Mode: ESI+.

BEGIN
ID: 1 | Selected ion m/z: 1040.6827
130.0492=15 = C5H8NO3+
148.0598=26
185.1646=13 = C10H21N2O+
199.1799=81 = C11H23N2O+
200.1836=11
201.1230=46 = C9H17N2O3+
213.1597=11 = C11H21N2O2+
215.1051=13 = C14H15O2+
227.1747=100 = C12H23N2O2+
228.1773=14
229.1191=54 = C11H13N6+
245.1849=14 = C12H25N2O3+
295.2375=11 = C17H31N2O2+
296.1957=14 = C15H26N3O3+
328.1870=58
329.1900=13
342.2019=38
356.2428=66
357.2476=18
395.2645=15
441.2703=43
442.2705=13
455.2878=13
469.3255=31
487.3370=30
526.3604=12
600.4234=13
1040.6840=21 = C52H94N7O14+ precursor
END
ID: Ion formula probably C52H94N7O14+. RT = 6.9 min.
Possible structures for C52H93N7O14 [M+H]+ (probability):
- Gageostatin A, CCC(C)CCCCCCCC(O)CC(=O)NC(CCC(=O)O)C(=O)NC(CC(C)C)C(=O)NC(CC(C)C)C(=O)NC(C(=O)NC(CC(=O)O)C(=O)NC(CC(C)C)C(=O)NC(CC(C)C)C(=O)O)C(C)C: 0.14
- CC(C)CCCCCCCCC(O)CC(=O)NC(CCC(=O)O)C(=O)NC(CC(C)C)C(=O)NC(CC(C)C)C(=O)NC(C(=O)NC(CC(=O)O)C(=O)NC(CC(C)C)C(=O)NC(CC(C)C)C(=O)O)C(C)C: 0.09
- none of these: 0.77

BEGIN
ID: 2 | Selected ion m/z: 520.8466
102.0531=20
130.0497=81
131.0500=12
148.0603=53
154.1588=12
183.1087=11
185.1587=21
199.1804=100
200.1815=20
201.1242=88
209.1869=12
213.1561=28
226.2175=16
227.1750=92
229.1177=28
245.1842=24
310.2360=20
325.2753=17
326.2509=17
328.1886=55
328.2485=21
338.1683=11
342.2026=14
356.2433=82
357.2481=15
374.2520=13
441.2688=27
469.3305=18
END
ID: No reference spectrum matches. No formula scored well. Small ions: 154.1588 C10H20N+, 130.0497 C5H8NO3+. RT = 6.9 min

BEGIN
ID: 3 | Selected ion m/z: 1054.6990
148.0611=8
185.1631=9 = C10H21N2O+
199.1801=36 = C11H23N2O+
201.1230=23 = C9H17N2O3+
215.1024=7
227.1747=50 = C12H23N2O2+
228.1783=7
229.1176=23
240.2315=9 = C15H30NO+
245.1853=11 = C12H25N2O3+
326.2433=8 = C17H32N3O3+
328.1861=31
329.1891=6
342.2016=17
342.2631=13
352.2496=7 = C21H30N5+
370.2578=100
371.2630=22
395.2657=7
441.2699=29
442.2724=7
483.3421=40
484.3463=13
501.3521=10
554.3542=7
596.4244=12
685.4459=9
1054.6980=7 = C53H96N7O14+ precursor
END
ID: Tentatively CCC(C)CCCCCCCCC(O)CC(=O)NC(CCC(=O)O)C(=O)NC(CC(C)C)C(=O)NC(CC(C)C)C(=O)NC(C(=O)NC(CC(=O)O)C(=O)NC(CC(C)C)C(=O)NC(CC(C)C)C(=O)O)C(C)C or a related isomer (C53H95N7O14, [M+H]+). Class: Carboxylic acids and derivatives. RT = 7.1 min.
Possible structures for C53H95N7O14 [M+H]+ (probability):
- Gageostatin B, CCC(C)CC(C)CCCCCC(O)CC(=O)NC(CCC(=O)O)C(=O)NC(CC(C)C)C(=O)NC(CC(C)C)C(=O)NC(C(=O)NC(CC(=O)O)C(=O)NC(CC(C)C)C(=O)NC(CC(C)C)C(=O)O)C(C)C: 0.10
- CCC(C)CCCCCCCCC(O)CC(=O)NC(CCC(=O)O)C(=O)NC(CC(C)C)C(=O)NC(CC(C)C)C(=O)NC(C(=O)NC(CC(=O)O)C(=O)NC(CC(C)C)C(=O)NC(CC(C)C)C(=O)O)C(C)C: 0.09
- CC(C)CCCCCCCCCC(O)CC(=O)NC(CCC(=O)O)C(=O)NC(CC(C)C)C(=O)NC(CC(C)C)C(=O)NC(C(=O)NC(CC(=O)O)C(=O)NC(CC(C)C)C(=O)NC(CC(C)C)C(=O)O)C(C)C: 0.08
- none of these: 0.73

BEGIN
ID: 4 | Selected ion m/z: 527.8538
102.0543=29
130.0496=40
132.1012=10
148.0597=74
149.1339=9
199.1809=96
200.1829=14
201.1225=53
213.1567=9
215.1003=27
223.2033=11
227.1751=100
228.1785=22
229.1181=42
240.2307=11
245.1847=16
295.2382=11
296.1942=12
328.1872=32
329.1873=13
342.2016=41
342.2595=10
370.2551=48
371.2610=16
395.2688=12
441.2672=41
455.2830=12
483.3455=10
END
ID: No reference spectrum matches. No formula scored well. Small ions: 130.0496 C5H8NO3+, 102.0543 C4H8NO2+. RT = 7.1 min

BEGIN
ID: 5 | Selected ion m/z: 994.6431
199.1798=23 = C11H23N2O+
227.1749=38 = C12H23N2O2+
229.1180=23
245.1869=15
310.2003=43
311.1994=17 = C21H27O2+
328.1882=38
342.2030=21
360.2121=16
395.2669=12 = C25H35N2O2+
423.2835=35
441.2708=73
442.2780=16
455.2852=11
459.2825=13
526.3824=11
536.3606=15
554.3712=37
555.3796=15
586.3787=12
653.4456=20
667.4411=12
669.4037=12
685.4489=100
686.4521=36
881.5578=16
976.6196=11
994.6449=72 = C50H88N7O13+ precursor
END
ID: Tentatively Lipopeptide NO, CC(C)CCCCCCC1CC(=O)NC(CCC(=O)O)C(=O)NC(CC(C)C)C(=O)NC(CC(C)C)C(=O)NC(C(C)C)C(=O)NC(CC(=O)O)C(=O)NC(CC(C)C)C(=O)NC(CC(C)C)C(=O)O1 or a related isomer (C50H87N7O13, [M+H]+). Class: Peptidomimetics. RT = 7.2 min.
Possible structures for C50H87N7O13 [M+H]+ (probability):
- Lipopeptide NO, CC(C)CCCCCCC1CC(=O)NC(CCC(=O)O)C(=O)NC(CC(C)C)C(=O)NC(CC(C)C)C(=O)NC(C(C)C)C(=O)NC(CC(=O)O)C(=O)NC(CC(C)C)C(=O)NC(CC(C)C)C(=O)O1: 0.07
- CCCCCCCCCC1CC(=O)NC(CCC(=O)O)C(=O)NC(CC(C)C)C(=O)NC(CC(C)C)C(=O)NC(C(C)C)C(=O)NC(CC(=O)O)C(=O)NC(CC(C)C)C(=O)NC(CC(C)C)C(=O)O1: 0.03
- none of these: 0.90

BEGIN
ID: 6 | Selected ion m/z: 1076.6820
99.0890=6
198.1228=7
199.1739=5
226.1109=4
266.1867=7
281.1888=4 = C20H25O+
282.1852=4
320.2277=4
326.2436=4
375.2696=7
377.2875=4
391.2699=15
393.2694=4
463.2522=16
608.3707=4
609.3839=4
617.4340=7
618.4305=6
675.4595=7
720.5003=6
721.4451=54
722.4460=23
723.4529=8
746.5008=21
818.4833=32
819.4697=7
892.4930=4 = C41H71N7NaO13+
1076.6812=100 = C53H95N7NaO14+ precursor
END
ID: Likely formula C53H95N7O14 ([M+Na]+, ion C53H95N7NaO14+). This scan alone may not settle the call. RT = 7.2 min

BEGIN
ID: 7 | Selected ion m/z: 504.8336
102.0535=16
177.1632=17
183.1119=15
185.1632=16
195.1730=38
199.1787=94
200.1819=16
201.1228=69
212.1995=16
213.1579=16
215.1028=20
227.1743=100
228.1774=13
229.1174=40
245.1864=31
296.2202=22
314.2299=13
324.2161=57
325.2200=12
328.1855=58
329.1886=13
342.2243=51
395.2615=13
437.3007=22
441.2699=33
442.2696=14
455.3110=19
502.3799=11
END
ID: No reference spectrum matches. No formula scored well. Small ions: 102.0535 C4H8NO2+. RT = 7.3 min

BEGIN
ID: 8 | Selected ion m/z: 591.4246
107.0879=5
131.0836=4
148.0732=4
157.0964=6
163.1026=5
171.0307=5
173.1049=4
175.1091=7
198.0892=5
201.1308=4
215.1739=5
217.1479=4
223.0944=4 = C12H15O4+
227.1774=4 = C17H23+
239.1812=4
269.2439=9
279.1429=6 = C12H23O7+
335.1878=4
369.2199=4
393.3546=5
411.3611=100 = C29H47O+
412.3636=45
413.3949=5 = C26H53O3+
429.3824=8
467.3495=6
533.3932=4
588.4044=5
589.4226=17
END
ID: Likely formula C35H58O7 ([M+H]+, ion C35H59O7+). RT = 7.3 min

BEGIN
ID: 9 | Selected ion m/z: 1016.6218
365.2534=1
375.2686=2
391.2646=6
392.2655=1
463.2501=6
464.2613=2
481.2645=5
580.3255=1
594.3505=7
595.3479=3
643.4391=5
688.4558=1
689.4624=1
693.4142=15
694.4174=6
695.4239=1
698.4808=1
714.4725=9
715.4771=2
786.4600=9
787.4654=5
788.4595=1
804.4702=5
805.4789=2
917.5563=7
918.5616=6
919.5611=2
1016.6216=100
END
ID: Ion formula probably C50H87N7NaO13+. This ion alone may not settle the call. RT = 7.4 min

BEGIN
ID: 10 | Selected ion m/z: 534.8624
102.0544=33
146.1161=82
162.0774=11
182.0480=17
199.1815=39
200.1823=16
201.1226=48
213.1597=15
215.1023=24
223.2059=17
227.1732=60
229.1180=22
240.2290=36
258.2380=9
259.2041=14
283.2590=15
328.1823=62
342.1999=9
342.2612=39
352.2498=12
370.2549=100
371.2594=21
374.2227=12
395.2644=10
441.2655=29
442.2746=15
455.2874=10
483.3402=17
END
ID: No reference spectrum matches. No formula scored well. Small ions: 102.0544 C4H8NO2+. RT = 7.4 min

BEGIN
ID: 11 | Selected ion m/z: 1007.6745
185.1638=17 = C10H21N2O+
199.1803=95 = C11H23N2O+
201.1228=58 = C9H17N2O3+
212.2011=52 = C13H26NO+
213.1587=19 = C11H21N2O2+
215.1018=15
227.1751=100 = C12H23N2O2+
228.1795=13
229.1183=47
230.2094=17
245.1861=27 = C12H25N2O3+
295.2384=13
296.1959=20 = C15H26N3O3+
306.2062=12 = C18H28NO3+
323.2328=85
324.2191=26 = C19H26N5+
328.1868=83
341.2418=67
342.2042=35
343.2940=27
395.2685=13
436.3196=21
437.3066=20
441.2694=53
454.3271=38
455.3134=15
567.4069=12
685.4498=25
END
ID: Tentatively CCC(C)C1NC(=O)C(CC(C)C)NC(=O)C(CC(=O)O)NC(=O)C(C(C)C)NC(=O)C(CC(C)C)NC(=O)C(CC(C)C)NC(=O)C(CCC(N)=O)NC(=O)CC(CCCCCCCC(C)C)OC1=O or a related isomer (C51H90N8O12, [M+H]+). Class: Peptidomimetics. RT = 7.5 min.
Possible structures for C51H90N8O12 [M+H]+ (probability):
- Lichenysin G13, CCC(C)CCCCCCC1CC(=O)NC(CCC(N)=O)C(=O)NC(CC(C)C)C(=O)NC(CC(C)C)C(=O)NC(C(C)C)C(=O)NC(CC(=O)O)C(=O)NC(CC(C)C)C(=O)NC(C(C)CC)C(=O)O1: 0.07
- CCCCCCCCCCC1CC(=O)NC(CCC(N)=O)C(=O)NC(CC(C)C)C(=O)NC(CC(C)C)C(=O)NC(C(C)C)C(=O)NC(CC(=O)O)C(=O)NC(CC(C)C)C(=O)NC(C(C)CC)C(=O)O1: 0.05
- CCC(C)C1NC(=O)C(CC(C)C)NC(=O)C(CC(=O)O)NC(=O)C(C(C)C)NC(=O)C(CC(C)C)NC(=O)C(CC(C)C)NC(=O)C(CCC(N)=O)NC(=O)CC(CCCCCCCC(C)C)OC1=O: 0.04
- none of these: 0.84

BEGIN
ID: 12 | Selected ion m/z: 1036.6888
185.1631=5 = C10H21N2O+
199.1791=31 = C11H23N2O+
201.1250=24
213.1590=6 = C11H21N2O2+
215.1012=6
227.1737=44 = C12H23N2O2+
228.1769=5
229.1161=13 = C10H17N2O4+
243.1335=5
245.1864=8 = C12H25N2O3+
324.2488=7
326.2432=16 = C17H32N3O3+
328.1877=20
329.1891=8
342.2015=9
352.2485=100
353.2484=19
413.2765=8
441.2731=25
443.2682=5
459.2765=8
465.3322=27
466.3421=10
554.3601=6
578.4142=10
685.4426=10
686.4525=5
1032.6415=6
END
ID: Likely formula C53H93N7O13 ([M+H]+, ion C53H94N7O13+). This ion alone may not settle the call. RT = 7.5 min

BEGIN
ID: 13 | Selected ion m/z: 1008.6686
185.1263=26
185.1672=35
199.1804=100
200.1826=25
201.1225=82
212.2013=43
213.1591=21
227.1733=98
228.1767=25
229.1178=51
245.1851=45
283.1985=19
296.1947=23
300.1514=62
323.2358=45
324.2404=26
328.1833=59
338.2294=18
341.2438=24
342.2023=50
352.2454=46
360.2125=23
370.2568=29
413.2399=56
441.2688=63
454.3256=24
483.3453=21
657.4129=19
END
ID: Ion formula probably C51H91N8O12+. What was isolated is the M+1 isotope of that ion. RT = 7.5 min

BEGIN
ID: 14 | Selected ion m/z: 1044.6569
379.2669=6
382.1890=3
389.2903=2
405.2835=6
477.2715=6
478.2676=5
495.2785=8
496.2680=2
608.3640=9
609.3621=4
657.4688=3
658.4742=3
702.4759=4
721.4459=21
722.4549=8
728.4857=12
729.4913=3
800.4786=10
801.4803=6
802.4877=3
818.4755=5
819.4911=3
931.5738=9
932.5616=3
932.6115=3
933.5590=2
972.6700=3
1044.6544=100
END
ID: Tentatively [Ile4]Surfactin, CCC(C)C1NC(=O)C(CC(C)C)NC(=O)C(CC(C)C)NC(=O)C(CCC(=O)O)NC(=O)CC(CCCCCCCC(C)C)OC(=O)C(CC(C)C)NC(=O)C(CC(C)C)NC(=O)C(CC(=O)O)NC1=O or a related isomer (C52H91N7O13, [M+Na]+). Class: Peptidomimetics. RT = 7.5 min.
Possible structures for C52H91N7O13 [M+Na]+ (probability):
- [Leu4]Surfactin, CC(C)CCCCCCCC1CC(=O)NC(CCC(=O)O)C(=O)NC(CC(C)C)C(=O)NC(CC(C)C)C(=O)NC(CC(C)C)C(=O)NC(CC(=O)O)C(=O)NC(CC(C)C)C(=O)NC(CC(C)C)C(=O)O1: 0.04
- [Ile4]Surfactin, CCC(C)C1NC(=O)C(CC(C)C)NC(=O)C(CC(C)C)NC(=O)C(CCC(=O)O)NC(=O)CC(CCCCCCCC(C)C)OC(=O)C(CC(C)C)NC(=O)C(CC(C)C)NC(=O)C(CC(=O)O)NC1=O: 0.04
- [Ile2,4,7]Surfactin, CCC(C)C1NC(=O)C(CC(C)C)NC(=O)C(C(C)CC)NC(=O)C(CCC(=O)O)NC(=O)CC(CCCCCCCC(C)C)OC(=O)C(C(C)CC)NC(=O)C(CC(C)C)NC(=O)C(CC(=O)O)NC1=O: 0.04
- CCC(C)C1NC(=O)C(CC(C)C)NC(=O)C(CC(=O)O)NC(=O)C(C(C)C)NC(=O)C(CC(C)C)NC(=O)C(CC(C)C)NC(=O)C(CCC(=O)O)NC(=O)CC(CCCCCCCCC(C)C)OC1=O: 0.03
- none of these: 0.85

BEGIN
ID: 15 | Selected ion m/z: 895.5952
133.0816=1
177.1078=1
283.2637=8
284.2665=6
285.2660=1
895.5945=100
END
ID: Tentatively CCCCCCCCCCCCCCCC(=O)OCCOCCOCCOCCOCCOCCOCCOCCOCCOCCOCCOCCOCCOCCO or a related isomer (C44H88O16, [M+Na]+). RT = 7.5 min

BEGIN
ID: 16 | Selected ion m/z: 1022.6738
154.1586=14 = C10H20N+
170.1162=12 = C9H16NO2+
199.1807=100 = C11H23N2O+
200.1608=17 = C7H18N7+
201.1226=91 = C9H17N2O3+
212.1994=12 = C13H26NO+
227.1765=95 = C17H23+
228.1765=13
229.1216=73 = C15H17O2+
245.1867=21
267.2483=13
283.1992=31 = C15H27N2O3+
296.1916=17 = C10H26N5O5+
311.1958=18
313.1405=14
324.2170=55
325.2153=11
342.2067=78
343.2088=25
409.2820=20
427.2895=21
437.2961=33
455.2931=75
456.2967=12
568.3962=29
586.3833=13
683.4200=13
699.4573=18
END
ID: Tentatively [Leu4]Surfactin, CC(C)CCCCCCCC1CC(=O)NC(CCC(=O)O)C(=O)NC(CC(C)C)C(=O)NC(CC(C)C)C(=O)NC(CC(C)C)C(=O)NC(CC(=O)O)C(=O)NC(CC(C)C)C(=O)NC(CC(C)C)C(=O)O1 or a related isomer (C52H91N7O13, [M+H]+). Class: Peptidomimetics. RT = 7.5 min

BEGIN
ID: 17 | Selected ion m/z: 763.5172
133.0884=1
283.2614=5 = C18H35O2+
284.2672=5
285.2670=1
507.2764=1 = C22H44NaO11+
763.5164=100 = C38H76NaO13+ precursor
END
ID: Tentatively CCCCCCCCCCCCCCCC(=O)OCCOCCOCCOCCOCCOCCOCCOCCOCCOCCOCCO or a related isomer (C38H76O13, [M+Na]+). This ion alone may not settle the call. RT = 7.6 min

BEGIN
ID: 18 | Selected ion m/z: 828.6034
133.0850=5 = C6H13O3+
177.1121=5 = C8H17O4+
309.2784=100 = C20H37O2+
310.2820=20
END
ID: Tentatively CCCCCCCCC=CCCCCCCCC(=O)OCCOCCOCCOCCOCCOCCOCCOCCOCCOCCOCCOCCO or a related isomer (C42H82O14, [M+NH4]+). RT = 7.7 min.
Possible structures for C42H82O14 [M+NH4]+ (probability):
- CCCCCCCCC=CCCCCCCCC(=O)OCCOCCOCCOCCOCCOCCOCCOCCOCCOCCOCCOCCO: 0.58
- CCCCCCCCC=CCCCCCCCC(=O)C(O)COCCOCCOCCOCCOCCOCCOCCOCCOCCOCCOCCO: 0.05
- none of these: 0.37

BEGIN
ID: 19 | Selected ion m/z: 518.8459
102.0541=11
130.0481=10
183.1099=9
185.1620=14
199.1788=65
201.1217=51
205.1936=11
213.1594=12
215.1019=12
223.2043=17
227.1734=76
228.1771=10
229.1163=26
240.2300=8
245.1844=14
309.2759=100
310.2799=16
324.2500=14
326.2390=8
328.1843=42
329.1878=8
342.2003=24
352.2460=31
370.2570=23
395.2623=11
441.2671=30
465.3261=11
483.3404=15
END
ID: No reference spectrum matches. No formula scored well. Small ions: 102.0541 C4H8NO2+. RT = 7.8 min

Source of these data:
Source: Actinomycetes
Study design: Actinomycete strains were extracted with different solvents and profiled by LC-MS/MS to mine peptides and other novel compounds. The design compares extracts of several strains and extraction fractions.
Study: T ISH SEVEN STRAIN MODELLING
